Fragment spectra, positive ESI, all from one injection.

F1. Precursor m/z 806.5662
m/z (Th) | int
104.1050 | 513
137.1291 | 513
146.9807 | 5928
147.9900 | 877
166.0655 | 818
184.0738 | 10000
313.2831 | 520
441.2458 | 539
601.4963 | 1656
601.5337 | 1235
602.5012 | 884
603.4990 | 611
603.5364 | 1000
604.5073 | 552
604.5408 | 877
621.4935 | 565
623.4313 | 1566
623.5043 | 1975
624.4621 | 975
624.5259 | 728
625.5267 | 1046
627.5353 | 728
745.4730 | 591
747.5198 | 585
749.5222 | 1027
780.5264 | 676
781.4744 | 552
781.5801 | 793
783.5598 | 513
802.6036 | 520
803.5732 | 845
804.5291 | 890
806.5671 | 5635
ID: C46H81NO8P+; most likely C46H80NO8P as [M+H]+. No structure assigned. Class: Glycerophospholipids. Estimated probability 0.77. RT 12.2 min.
Annotated peaks: 806.5671 C46H81NO8P+ (precursor); 627.5353 C41H71O4+; 623.4313 C35H62NO6P+•; 603.4990 C38H67O5+; 601.4963 C35H70O5P+; 166.0655 C12H8N+

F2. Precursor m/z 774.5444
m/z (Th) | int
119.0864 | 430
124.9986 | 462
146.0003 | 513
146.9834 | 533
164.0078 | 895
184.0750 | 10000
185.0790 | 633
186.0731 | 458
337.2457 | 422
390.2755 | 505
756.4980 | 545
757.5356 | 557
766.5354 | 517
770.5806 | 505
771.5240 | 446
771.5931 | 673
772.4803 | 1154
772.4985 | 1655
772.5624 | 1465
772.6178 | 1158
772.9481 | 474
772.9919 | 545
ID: Tentative composition C45H77NO7P+. Class: Glycerophospholipids. Estimated probability 0.76. RT 12.2 min.
Annotated peaks: 146.9834 C4H4O4P+; 146.0003 C4H5NO3P+; 124.9986 C2H6O4P+; 119.0864 C9H11+

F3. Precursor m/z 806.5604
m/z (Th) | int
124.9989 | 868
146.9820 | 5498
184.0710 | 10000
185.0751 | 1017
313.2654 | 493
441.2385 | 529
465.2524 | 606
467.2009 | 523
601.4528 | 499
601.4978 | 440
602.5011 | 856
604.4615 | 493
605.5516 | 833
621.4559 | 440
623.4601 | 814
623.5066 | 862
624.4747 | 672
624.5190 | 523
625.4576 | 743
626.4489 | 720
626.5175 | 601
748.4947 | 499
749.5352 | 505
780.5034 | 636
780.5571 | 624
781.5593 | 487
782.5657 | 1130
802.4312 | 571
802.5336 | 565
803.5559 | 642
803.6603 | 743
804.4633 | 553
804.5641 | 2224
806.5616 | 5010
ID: Tentative composition C46H81NO8P+. This scan alone may not settle the call. RT 12.2 min.

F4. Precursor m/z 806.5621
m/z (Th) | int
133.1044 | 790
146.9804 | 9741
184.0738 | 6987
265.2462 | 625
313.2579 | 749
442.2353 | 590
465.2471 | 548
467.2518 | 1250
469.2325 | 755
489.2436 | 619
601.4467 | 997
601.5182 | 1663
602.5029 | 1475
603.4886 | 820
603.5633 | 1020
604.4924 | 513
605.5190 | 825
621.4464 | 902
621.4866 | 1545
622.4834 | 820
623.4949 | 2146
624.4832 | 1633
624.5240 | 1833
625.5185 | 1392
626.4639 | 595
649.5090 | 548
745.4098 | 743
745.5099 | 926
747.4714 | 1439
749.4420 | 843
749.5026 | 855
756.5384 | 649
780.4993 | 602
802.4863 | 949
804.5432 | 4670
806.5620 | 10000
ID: Tentative composition C46H81NO8P+. Class: Glycerophospholipids. This scan alone may not settle the call. Estimated probability 0.73. RT 12.3 min.
Annotated peaks: 806.5620 C46H81NO8P+ (precursor); 745.5099 C44H74O7P+; 621.4464 C33H66O8P+; 604.4924 C37H66NO5+; 603.4886 C38H68O3P+; 601.5182 C39H69O4+; 469.2325 C24H38O7P+; 467.2518 C25H40O6P+

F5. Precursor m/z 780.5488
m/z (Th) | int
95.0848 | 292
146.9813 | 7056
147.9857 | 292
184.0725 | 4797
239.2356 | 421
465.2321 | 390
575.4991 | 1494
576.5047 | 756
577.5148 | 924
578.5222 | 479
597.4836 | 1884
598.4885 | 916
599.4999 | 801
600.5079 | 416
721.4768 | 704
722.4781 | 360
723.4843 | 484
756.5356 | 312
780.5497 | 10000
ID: Likely the lipid PC 34:2 (C42H80NO8P, [M+Na]+). Another ion of the same compound would help confirm this. Estimated probability 0.84. RT 12.3 min.
Annotated peaks: 780.5497 C42H80NNaO8P+ (precursor); 721.4768 C39H71NaO8P+; 239.2356 C16H31O+; 146.9813 C2H5NaO4P+; 95.0848 C7H11+

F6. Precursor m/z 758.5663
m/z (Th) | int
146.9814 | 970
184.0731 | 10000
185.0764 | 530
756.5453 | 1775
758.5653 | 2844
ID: C42H81NO8P+; most likely C42H80NO8P as [M+H]+. No structure assigned. Class: Glycerophospholipids. This scan alone may not settle the call. Estimated probability 0.89. RT 12.3 min.

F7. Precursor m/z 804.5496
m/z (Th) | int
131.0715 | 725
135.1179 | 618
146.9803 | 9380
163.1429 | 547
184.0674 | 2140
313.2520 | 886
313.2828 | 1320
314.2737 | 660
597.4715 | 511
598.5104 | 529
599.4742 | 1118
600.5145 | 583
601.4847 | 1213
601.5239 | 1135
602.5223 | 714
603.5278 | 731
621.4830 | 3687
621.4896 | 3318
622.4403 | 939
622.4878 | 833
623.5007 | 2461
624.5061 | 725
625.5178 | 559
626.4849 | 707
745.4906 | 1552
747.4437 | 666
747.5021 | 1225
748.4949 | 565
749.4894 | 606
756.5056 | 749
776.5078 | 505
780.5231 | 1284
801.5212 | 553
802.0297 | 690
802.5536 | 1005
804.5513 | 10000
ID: Tentative composition C46H79NO8P+. RT 12.3 min.

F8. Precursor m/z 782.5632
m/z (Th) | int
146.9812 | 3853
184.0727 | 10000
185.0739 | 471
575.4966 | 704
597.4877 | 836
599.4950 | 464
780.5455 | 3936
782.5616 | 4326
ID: Tentative composition C44H81NO8P+. Class: Glycerophospholipids. Estimated probability 0.70. RT 12.5 min.

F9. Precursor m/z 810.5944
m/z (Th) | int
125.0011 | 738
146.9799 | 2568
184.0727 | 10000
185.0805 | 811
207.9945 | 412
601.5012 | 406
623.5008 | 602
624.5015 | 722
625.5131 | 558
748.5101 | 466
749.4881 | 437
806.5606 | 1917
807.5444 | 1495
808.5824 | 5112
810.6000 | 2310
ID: C46H85NO8P+; most likely C46H84NO8P as [M+H]+. No structure assigned. RT 12.7 min.

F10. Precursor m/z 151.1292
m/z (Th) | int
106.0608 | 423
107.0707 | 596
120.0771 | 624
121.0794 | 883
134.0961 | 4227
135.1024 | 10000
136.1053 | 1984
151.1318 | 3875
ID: No formula scored well. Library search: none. RT 12.9 min.

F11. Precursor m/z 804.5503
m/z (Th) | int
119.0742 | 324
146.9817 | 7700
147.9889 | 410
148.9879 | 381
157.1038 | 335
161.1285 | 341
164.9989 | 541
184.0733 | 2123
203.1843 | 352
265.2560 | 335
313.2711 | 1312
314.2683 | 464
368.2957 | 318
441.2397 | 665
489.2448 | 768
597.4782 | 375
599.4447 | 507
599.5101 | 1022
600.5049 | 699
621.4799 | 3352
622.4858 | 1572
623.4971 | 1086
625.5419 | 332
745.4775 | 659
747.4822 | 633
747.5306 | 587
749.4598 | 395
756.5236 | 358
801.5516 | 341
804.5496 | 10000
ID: Tentative composition C46H79NO8P+. Class: Glycerophospholipids. Estimated probability 0.65. RT 12.9 min.
Annotated peaks: 804.5496 C46H79NO8P+ (precursor); 747.5306 C44H76O7P+; 745.4775 C43H70O8P+; 368.2957 C25H38NO+; 314.2683 C18H36NO3+; 313.2711 C19H37O3+

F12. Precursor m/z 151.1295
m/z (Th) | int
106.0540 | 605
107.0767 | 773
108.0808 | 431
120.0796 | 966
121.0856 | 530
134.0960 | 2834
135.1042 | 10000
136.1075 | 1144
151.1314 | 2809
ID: No formula scored well. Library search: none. RT 12.9 min.

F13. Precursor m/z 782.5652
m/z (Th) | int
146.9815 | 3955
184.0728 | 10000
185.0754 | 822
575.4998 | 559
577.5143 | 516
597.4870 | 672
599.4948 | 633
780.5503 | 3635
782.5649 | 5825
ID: Tentative composition C44H81NO8P+. Class: Glycerophospholipids. Estimated probability 0.70. RT 13.0 min.
Annotated peaks: 782.5649 C44H81NO8P+ (precursor); 577.5143 C37H69O4+; 575.4998 C37H67O4+

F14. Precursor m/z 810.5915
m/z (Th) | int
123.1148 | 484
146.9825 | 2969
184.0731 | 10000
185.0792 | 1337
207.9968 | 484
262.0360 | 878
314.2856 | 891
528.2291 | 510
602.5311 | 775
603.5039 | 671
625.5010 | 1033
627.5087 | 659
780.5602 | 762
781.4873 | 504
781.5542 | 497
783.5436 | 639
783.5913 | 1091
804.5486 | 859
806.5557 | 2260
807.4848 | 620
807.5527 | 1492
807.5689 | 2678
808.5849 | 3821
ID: Composition C46H85NO8P+; not identified further. This scan alone may not settle the call. RT 13.1 min.

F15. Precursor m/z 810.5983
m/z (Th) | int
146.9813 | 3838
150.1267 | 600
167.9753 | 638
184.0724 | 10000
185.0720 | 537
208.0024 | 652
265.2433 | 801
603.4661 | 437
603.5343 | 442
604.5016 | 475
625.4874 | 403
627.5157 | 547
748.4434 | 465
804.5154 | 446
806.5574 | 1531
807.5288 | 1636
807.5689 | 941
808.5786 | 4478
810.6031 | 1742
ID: C46H85NO8P+; most likely C46H84NO8P as [M+H]+. No structure assigned. RT 13.1 min.

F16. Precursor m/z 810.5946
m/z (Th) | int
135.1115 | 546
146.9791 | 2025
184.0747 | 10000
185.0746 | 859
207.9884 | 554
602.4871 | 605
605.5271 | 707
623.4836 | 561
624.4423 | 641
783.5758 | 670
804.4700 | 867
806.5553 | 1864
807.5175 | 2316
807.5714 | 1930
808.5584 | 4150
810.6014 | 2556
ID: C46H85NO8P+; most likely C46H84NO8P as [M+H]+. No structure assigned. RT 13.2 min.

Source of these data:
Source: Homo sapiens
MS platform: maXis
Clinical group: cystic fibrosis
Material: lung tissue
Method: LC-MS/MS, maXis
Extract: ethyl acetate:methanol:water 2:2:1
Data set: Cystic Fibrosis Lung Tissue
Repository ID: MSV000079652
